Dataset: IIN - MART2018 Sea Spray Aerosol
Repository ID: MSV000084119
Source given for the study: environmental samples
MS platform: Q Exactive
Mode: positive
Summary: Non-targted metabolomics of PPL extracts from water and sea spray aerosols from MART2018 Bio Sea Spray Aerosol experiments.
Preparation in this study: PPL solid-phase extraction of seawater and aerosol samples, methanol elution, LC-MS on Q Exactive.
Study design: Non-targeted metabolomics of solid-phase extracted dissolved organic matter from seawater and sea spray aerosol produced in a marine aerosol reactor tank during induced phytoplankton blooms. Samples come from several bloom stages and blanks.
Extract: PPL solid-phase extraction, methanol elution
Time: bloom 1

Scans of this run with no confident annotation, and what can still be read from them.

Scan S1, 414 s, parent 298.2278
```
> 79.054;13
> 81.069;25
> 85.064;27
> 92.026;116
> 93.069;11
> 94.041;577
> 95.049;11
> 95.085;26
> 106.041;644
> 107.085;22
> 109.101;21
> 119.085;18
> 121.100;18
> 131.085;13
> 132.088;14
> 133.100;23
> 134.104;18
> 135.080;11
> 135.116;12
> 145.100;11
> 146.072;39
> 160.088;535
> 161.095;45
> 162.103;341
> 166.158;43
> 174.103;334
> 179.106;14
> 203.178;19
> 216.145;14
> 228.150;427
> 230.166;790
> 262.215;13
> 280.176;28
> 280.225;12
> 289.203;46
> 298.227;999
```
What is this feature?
Losses from the precursor: C5H8 to 230.166. By mass alone: 166.158 C11H20N+. No formula scored well. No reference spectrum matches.

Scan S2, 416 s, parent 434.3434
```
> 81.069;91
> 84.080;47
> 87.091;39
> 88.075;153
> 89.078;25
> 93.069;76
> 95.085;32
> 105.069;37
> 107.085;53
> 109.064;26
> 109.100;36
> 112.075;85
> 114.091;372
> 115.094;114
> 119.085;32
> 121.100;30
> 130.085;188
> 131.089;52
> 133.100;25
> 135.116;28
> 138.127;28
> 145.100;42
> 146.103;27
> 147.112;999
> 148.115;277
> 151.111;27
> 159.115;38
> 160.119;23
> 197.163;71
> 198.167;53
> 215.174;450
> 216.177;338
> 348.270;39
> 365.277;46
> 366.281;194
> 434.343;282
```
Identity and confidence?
Losses from the precursor: C5H8 to 366.281. By mass alone: 147.112 C6H15N2O2+, 130.085 C6H12NO2+, 114.091 C6H12NO+. No formula scored well. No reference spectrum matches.

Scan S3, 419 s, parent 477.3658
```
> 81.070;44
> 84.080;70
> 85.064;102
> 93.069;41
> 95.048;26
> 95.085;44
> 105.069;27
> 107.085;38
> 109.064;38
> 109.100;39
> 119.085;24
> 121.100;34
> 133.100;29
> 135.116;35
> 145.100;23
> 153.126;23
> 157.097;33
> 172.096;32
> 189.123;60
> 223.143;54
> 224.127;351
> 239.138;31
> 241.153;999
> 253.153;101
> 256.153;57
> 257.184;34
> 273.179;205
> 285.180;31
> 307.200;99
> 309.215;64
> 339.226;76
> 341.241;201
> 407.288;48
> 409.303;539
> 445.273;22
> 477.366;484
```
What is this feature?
Losses from the precursor: C5H8 to 409.303. By mass alone: 85.064 C5H9O+, 84.080 C5H10N+. Candidate ion formulas, none certain: C28H49N2O4+ (96% of fragment height). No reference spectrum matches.

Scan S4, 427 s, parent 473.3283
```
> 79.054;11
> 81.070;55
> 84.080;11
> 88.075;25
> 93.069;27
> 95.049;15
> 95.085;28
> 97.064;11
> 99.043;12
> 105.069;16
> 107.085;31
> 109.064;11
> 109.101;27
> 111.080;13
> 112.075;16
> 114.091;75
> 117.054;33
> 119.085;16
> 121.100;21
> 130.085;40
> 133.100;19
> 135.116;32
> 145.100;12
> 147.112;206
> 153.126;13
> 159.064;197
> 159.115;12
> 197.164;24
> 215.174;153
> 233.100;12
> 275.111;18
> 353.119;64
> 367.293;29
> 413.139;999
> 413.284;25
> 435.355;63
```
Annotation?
By mass alone: 159.064 C7H11O4+, 147.112 C6H15N2O2+, 114.091 C6H12NO+. No formula scored well. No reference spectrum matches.

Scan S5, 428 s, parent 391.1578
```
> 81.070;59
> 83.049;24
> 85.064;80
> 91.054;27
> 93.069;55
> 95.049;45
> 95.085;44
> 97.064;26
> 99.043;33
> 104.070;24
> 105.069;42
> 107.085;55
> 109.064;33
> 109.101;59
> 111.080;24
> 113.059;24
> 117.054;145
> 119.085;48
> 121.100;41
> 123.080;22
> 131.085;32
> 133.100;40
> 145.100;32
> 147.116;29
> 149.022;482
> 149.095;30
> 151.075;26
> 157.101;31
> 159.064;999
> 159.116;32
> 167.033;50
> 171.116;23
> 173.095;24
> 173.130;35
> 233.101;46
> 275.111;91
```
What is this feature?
By mass alone: 159.064 C7H11O4+, 117.054 C5H9O3+, 85.064 C5H9O+. Candidate ion formulas, none certain: C17H27O10+ (97% of fragment height). If right, neutral C17H26O10, [M+H]+. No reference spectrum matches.

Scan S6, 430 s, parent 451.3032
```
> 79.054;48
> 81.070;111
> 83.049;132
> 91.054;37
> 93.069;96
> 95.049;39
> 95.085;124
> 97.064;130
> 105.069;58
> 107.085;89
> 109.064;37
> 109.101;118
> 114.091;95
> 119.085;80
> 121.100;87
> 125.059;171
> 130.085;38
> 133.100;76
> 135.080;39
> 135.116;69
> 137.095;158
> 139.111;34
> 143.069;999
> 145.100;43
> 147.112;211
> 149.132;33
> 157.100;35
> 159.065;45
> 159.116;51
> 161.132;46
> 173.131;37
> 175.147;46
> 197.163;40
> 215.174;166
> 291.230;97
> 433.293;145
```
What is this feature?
Losses from the precursor: H2O to 433.293. C26H43O6+; most likely C26H42O6 as [M+H]+. No structure assigned.

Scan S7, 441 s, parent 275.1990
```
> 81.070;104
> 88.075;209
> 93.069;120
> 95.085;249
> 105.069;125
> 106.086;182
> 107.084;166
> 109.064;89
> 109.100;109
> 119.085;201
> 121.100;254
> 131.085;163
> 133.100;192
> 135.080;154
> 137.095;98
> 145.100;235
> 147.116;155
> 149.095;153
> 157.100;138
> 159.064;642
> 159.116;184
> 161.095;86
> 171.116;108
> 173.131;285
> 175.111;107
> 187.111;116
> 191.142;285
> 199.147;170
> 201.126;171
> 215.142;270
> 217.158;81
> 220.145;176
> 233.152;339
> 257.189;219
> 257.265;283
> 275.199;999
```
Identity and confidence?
Losses from the precursor: H2O to 257.189, C3H6 to 233.152. Composition C18H27O2+; not identified further.

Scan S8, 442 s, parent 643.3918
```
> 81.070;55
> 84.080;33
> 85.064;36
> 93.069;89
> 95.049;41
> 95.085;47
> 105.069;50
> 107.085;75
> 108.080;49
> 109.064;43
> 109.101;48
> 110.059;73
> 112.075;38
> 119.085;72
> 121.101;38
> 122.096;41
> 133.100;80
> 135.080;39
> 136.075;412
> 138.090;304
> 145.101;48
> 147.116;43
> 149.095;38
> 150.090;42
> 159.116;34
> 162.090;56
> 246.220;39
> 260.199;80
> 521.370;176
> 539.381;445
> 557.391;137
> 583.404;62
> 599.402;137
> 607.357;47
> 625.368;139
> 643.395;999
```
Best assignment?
Losses from the precursor: CO2 to 599.402, C3H2O3 to 557.391. By mass alone: 138.090 C8H12NO+, 136.075 C8H10NO+, 93.069 C7H9+. Possible markers: 136.075 (tyrosine immonium). Candidate ion formulas, none certain: C36H55N2O8+ (91% of fragment height). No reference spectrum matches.

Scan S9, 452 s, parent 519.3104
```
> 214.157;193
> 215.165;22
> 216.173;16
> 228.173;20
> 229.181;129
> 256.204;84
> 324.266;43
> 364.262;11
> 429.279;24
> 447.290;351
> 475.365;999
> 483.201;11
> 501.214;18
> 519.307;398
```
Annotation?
Composition C24H48NaO10+; not identified further. Another ion of the same compound would help confirm this.

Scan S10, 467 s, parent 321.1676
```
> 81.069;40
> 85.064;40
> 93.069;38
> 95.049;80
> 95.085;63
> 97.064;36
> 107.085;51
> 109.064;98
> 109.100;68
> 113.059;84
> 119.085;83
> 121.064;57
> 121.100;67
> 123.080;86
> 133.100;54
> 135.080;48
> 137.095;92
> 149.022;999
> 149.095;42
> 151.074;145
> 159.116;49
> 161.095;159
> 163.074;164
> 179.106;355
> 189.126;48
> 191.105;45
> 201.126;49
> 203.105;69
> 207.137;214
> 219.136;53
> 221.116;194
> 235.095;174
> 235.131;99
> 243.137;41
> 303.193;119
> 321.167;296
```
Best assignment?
C18H25O5+; most likely C18H24O5 as [M+H]+. No structure assigned.

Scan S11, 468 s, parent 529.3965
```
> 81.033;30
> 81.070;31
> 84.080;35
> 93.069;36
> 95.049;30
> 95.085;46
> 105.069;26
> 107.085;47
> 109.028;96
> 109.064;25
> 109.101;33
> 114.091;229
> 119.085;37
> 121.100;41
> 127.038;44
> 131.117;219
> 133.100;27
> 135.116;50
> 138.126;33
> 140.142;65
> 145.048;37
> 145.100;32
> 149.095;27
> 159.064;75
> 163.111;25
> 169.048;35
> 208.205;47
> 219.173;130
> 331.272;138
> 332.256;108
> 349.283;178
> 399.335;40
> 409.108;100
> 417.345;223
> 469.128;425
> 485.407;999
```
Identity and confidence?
Losses from the precursor: CO2 to 485.407. Ion formula probably C32H53N2O4+.

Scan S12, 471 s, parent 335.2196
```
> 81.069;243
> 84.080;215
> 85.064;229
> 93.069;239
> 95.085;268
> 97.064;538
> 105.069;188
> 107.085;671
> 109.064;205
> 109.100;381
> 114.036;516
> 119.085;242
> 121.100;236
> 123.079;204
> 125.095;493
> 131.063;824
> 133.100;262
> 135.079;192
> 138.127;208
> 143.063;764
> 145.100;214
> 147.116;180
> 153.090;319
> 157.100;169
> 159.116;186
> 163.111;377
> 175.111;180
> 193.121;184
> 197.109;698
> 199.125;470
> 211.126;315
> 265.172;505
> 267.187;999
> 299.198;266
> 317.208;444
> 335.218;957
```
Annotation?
Losses from the precursor: 2 H2O to 299.198. By mass alone: 125.095 C8H13O+, 107.085 C8H11+, 97.064 C6H9O+. No formula scored well. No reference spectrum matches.

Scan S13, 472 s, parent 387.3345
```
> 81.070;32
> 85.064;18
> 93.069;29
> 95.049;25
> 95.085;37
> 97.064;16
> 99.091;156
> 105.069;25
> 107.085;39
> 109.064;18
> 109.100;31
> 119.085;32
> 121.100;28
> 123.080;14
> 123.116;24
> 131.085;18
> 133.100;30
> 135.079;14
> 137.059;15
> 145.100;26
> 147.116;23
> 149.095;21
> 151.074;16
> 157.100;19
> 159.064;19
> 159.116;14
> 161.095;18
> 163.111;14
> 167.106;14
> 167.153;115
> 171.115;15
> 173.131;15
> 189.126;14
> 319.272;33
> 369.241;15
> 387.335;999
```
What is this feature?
Losses from the precursor: C5H8 to 319.272. By mass alone: 167.153 C10H19N2+, 107.085 C8H11+, 99.091 C5H11N2+. Candidate ion formulas, none certain: C25H43N2O+ (96% of fragment height). If right, neutral C25H42N2O, [M+H]+. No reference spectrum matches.

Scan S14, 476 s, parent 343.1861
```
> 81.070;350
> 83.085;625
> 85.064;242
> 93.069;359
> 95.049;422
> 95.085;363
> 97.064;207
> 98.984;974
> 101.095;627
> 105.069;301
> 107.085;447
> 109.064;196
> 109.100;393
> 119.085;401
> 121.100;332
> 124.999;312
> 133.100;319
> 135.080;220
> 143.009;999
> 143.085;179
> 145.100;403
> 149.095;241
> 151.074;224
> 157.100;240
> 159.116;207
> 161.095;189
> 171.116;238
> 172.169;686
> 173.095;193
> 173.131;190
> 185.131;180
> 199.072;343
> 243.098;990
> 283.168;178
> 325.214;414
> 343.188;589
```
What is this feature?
C14H32O7P+; most likely C14H31O7P as [M+H]+. No structure assigned. Another ion of the same compound would help confirm this.

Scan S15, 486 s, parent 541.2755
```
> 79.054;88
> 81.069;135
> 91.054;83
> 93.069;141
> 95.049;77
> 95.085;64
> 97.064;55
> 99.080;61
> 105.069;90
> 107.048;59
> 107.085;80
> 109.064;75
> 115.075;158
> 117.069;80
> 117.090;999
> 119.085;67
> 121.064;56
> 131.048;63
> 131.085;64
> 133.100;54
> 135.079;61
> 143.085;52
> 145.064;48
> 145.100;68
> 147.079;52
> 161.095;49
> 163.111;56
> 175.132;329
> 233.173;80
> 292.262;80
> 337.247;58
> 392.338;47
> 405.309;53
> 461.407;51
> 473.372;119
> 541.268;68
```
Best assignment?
By mass alone: 117.090 C6H13O2+, 115.075 C6H11O2+, 93.069 C7H9+. Candidate ion formulas, none certain: C31H41O8+ (91% of fragment height). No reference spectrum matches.

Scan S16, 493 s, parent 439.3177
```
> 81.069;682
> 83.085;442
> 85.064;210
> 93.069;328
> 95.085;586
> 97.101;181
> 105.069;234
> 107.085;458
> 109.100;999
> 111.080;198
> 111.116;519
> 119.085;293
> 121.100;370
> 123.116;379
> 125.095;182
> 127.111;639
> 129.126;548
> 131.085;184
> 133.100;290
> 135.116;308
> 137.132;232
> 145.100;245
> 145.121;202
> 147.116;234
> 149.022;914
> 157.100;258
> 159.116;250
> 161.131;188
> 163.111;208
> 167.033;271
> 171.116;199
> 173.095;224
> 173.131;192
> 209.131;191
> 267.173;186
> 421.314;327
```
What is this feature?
Ion formula probably C29H43O3+.
